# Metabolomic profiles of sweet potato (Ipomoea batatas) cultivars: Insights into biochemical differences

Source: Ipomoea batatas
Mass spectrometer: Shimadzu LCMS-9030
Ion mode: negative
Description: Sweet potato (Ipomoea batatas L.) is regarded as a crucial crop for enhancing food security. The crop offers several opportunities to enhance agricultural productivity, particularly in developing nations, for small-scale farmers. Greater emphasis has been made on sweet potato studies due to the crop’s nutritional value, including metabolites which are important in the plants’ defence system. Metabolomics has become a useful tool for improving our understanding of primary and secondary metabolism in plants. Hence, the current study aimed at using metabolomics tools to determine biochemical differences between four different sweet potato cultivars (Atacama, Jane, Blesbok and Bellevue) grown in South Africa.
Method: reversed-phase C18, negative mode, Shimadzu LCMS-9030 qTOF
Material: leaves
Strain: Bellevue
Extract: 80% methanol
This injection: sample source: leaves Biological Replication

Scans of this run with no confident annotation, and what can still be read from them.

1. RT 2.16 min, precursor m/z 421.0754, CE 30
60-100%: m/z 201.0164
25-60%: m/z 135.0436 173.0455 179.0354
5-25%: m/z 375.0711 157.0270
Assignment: Ion formula probably C17H18NaO11-. Another ion of the same compound would help confirm this. Confidence 0.76.
Peak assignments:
375.0711 = C16H16NaO9-
201.0164 = C9H6NaO4-
179.0354 = C9H7O4-
173.0455 = C7H9O5-
157.0270 = C8H6NaO2-

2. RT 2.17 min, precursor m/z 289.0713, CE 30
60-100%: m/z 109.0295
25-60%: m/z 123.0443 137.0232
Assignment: C15H13O6-; most likely C15H14O6 as [M-H]-. No structure assigned. Confidence 0.94.
Structure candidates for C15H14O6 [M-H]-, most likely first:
Fisetinidol-4beta-ol, Oc1ccc2c(c1)OC(c1ccc(O)c(O)c1)C(O)C2O (0.11)
O=C1CC2=C(C=C(O)CC2O)OC1c1ccc(O)c(O)c1 (0.07)
not listed (0.82)
Peak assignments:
123.0443 = C7H7O2-
109.0295 = C6H5O2-

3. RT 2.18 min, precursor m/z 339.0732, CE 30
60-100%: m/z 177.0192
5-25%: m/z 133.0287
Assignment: [M-H]- of C15H16O9; a weak lead is Esculin, O=c1ccc2cc(OC3OC(CO)C(O)C(O)C3O)c(O)cc2o1 or something close to it. Confidence 0.52.
Structure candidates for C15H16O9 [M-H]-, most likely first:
Esculin, O=c1ccc2cc(OC3OC(CO)C(O)C(O)C3O)c(O)cc2o1 (0.52)
Cichoriin, O=c1ccc2cc(O)c(OC3OC(CO)C(O)C(O)C3O)cc2o1 (0.06)
Daphnin, O=c1ccc2ccc(OC3OC(CO)C(O)C(O)C3O)c(O)c2o1 (0.04)
not listed (0.38)
Peak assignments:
177.0192 = C9H5O4-
133.0287 = C8H5O2-

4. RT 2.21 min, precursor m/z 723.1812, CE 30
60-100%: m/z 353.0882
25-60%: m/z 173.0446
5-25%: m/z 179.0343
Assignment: C32H35O19-; most likely C31H34O17 as [M+HCOO]-. No structure assigned. Confidence 0.79.
Peak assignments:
353.0882 = C16H17O9-
179.0343 = C9H7O4-
173.0446 = C7H9O5-

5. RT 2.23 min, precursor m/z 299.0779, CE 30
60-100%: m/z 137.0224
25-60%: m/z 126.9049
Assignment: Ion formula probably C13H15O8-. A better scan would help confirm this. Some main peaks are unassigned, so the spectrum may be mixed.

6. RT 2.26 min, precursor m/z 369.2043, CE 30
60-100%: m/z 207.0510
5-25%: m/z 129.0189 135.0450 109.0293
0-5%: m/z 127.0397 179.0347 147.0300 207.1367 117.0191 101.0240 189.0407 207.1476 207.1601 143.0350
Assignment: Formula candidates: C16H34O7P- (score 0.56, explains 92%). If right, neutral C16H35O7P, [M-H]-. If C16H34O7P-: fragment formulas: 135.0450 C8H7O2-, 129.0189 C5H5O4-, 127.0397 C6H7O3-, 109.0293 C6H5O2-. The spectrum may be mixed.

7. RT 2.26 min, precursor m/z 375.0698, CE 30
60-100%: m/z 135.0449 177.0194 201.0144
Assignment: Likely Chlorogenic Acid, O=C(C=Cc1ccc(O)c(O)c1)OC1CC(O)(C(=O)O)CC(O)C1O (C16H18O9, [M+Na-2H]-). Class: Cinnamic acids and derivatives. Another ion of the same compound would help confirm this. Confidence 0.80.
Peak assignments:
177.0194 = C9H5O4-
135.0449 = C8H7O2-

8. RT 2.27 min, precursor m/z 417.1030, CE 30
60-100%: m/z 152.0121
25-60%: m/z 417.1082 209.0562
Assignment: [M-H]- of C17H22O12; a weak lead is O=C(O)c1cc(OC2OCC(O)C(O)C2OC2OCC(O)(CO)C2O)ccc1O or something close to it. Class: Organooxygen compounds. A better scan would help confirm this. Confidence 0.51.
Structure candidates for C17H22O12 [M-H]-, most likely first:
O=C(O)c1cc(OC2OCC(O)C(O)C2OC2OCC(O)(CO)C2O)ccc1O (0.24)
not listed (0.76)
Peak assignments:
417.1082 = precursor
152.0121 = C7H4O4-•
